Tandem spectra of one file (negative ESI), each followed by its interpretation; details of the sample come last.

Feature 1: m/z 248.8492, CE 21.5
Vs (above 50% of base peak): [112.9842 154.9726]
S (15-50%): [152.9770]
Reads as inorganic or metal-containing ion. The spectrum may be mixed. RT 1712 s.

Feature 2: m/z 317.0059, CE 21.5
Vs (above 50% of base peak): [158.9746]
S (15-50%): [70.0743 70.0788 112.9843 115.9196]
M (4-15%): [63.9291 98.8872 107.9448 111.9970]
Reads as inorganic or metal-containing ion. RT 1714 s.

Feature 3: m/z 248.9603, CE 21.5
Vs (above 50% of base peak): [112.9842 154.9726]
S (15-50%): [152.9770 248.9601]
Reads as inorganic or metal-containing ion. RT 1715 s.

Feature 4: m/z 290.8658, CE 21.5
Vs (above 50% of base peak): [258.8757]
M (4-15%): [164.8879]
Reads as inorganic or metal-containing ion. A better scan would help confirm this. RT 1715 s.

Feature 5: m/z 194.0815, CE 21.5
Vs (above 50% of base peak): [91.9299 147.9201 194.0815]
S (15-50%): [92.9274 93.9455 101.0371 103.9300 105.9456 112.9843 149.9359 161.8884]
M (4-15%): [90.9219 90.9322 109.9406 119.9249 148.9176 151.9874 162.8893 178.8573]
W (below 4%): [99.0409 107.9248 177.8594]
Reads as inorganic or metal-containing ion. The spectrum may be mixed. RT 1713 s.

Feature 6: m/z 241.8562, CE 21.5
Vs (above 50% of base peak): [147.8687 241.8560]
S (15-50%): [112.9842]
Reads as inorganic or metal-containing ion. RT 1714 s.

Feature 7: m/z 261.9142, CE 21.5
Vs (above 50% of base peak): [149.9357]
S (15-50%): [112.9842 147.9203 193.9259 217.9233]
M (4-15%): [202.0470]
Reads as inorganic or metal-containing ion. RT 1711 s.

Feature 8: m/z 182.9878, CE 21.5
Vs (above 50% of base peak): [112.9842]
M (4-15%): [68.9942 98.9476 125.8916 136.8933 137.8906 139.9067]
Reads as inorganic or metal-containing ion. A better scan would help confirm this. RT 1715 s.

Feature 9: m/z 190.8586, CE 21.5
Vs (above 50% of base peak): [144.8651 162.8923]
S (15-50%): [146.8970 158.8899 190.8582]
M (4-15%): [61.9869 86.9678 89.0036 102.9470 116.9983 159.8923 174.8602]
Reads as inorganic or metal-containing ion. The spectrum may be mixed. RT 1710 s.

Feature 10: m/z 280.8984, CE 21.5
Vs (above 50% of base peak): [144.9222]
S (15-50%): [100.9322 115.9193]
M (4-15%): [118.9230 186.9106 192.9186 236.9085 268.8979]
Reads as inorganic or metal-containing ion. RT 1711 s.

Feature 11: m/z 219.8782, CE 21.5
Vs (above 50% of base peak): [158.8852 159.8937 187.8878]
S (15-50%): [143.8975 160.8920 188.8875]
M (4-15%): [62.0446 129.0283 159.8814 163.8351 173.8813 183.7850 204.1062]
Reads as inorganic or metal-containing ion. RT 1713 s.

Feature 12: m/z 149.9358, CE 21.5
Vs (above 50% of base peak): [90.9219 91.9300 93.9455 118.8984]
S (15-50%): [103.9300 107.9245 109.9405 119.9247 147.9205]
Reads as inorganic or metal-containing ion. RT 1713 s.

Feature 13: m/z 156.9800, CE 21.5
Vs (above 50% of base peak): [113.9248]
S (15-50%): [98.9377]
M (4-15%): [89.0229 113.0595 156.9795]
Reads as inorganic or metal-containing ion. RT 1714 s.

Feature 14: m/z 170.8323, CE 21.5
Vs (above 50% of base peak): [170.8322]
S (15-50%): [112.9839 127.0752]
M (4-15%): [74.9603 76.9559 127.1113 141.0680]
Reads as inorganic or metal-containing ion. The spectrum may be mixed. RT 1715 s.

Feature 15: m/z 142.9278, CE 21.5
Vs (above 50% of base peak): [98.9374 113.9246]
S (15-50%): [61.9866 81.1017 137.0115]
Reads as inorganic or metal-containing ion. RT 1710 s.

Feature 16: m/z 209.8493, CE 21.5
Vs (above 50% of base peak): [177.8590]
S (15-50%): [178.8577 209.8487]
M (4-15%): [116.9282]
Reads as inorganic or metal-containing ion. RT 1714 s.

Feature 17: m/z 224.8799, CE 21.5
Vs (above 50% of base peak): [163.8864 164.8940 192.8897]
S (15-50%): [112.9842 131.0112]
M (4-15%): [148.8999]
Reads as inorganic or metal-containing ion. RT 1710 s.

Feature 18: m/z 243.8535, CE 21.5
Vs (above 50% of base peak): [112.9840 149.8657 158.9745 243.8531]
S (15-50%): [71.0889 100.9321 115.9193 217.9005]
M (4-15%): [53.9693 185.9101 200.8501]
Reads as inorganic or metal-containing ion. RT 1711 s.

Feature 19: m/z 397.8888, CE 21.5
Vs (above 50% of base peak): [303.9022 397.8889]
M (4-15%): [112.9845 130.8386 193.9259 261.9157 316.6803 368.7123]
Reads as inorganic or metal-containing ion. RT 1712 s.

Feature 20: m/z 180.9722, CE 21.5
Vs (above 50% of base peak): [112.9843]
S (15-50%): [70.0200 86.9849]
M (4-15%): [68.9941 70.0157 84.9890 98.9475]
Reads as inorganic or metal-containing ion. RT 1713 s.

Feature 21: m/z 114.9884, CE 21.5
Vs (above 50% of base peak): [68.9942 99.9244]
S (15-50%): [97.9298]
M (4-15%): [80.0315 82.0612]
Reads as inorganic or metal-containing ion. A better scan would help confirm this. The spectrum may be mixed. RT 1713 s.

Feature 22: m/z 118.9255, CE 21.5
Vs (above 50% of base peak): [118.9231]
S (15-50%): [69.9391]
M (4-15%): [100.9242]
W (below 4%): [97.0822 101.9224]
Reads as inorganic or metal-containing ion. The spectrum may be mixed. RT 1710 s.

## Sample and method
Organism: Solanum lycopersicum
Acquired on: Thermo Q Exactive Plus Orbitrap
Extract: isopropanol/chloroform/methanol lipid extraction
Treatment: hypoxia (48 h waterlogging)
Method: C30 reversed phase, negative mode
Strain: Moneymaker
Material: roots
This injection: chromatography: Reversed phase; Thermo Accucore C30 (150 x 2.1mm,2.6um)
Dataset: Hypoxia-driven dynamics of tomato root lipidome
